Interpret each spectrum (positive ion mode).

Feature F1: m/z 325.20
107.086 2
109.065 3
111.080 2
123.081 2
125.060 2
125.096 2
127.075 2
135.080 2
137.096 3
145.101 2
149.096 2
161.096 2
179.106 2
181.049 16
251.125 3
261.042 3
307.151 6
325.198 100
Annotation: By mass alone: 149.096 C10H13O+, 145.101 C11H13+, 137.096 C9H13O+, 135.080 C9H11O+, 127.075 C7H11O2+, 125.096 C8H13O+, 125.060 C7H9O2+, 123.081 C8H11O+, 111.080 C7H11O+, 109.065 C7H9O+, 107.086 C8H11+. tR 2.6 min.

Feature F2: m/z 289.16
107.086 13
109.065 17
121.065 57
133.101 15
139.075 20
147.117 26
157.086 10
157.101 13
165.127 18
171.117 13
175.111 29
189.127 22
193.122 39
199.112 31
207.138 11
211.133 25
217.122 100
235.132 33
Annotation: By mass alone: 171.117 C13H15+, 165.127 C11H17O+, 157.101 C12H13+, 147.117 C11H15+, 109.065 C7H9O+, 107.086 C8H11+. tR 2.6 min.

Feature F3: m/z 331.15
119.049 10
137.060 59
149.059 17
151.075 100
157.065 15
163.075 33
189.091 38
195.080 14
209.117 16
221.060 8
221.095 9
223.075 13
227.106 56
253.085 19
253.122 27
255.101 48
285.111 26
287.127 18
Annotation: No annotation. tR 2.6 min.

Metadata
Organisms in the study include: Homo sapiens, Felis catus
Instrument: qExactive
Sample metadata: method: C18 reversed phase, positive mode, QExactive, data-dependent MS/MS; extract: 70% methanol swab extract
Title: Fermentation Festival Samples GNPS
Keywords: Fermentation
Repository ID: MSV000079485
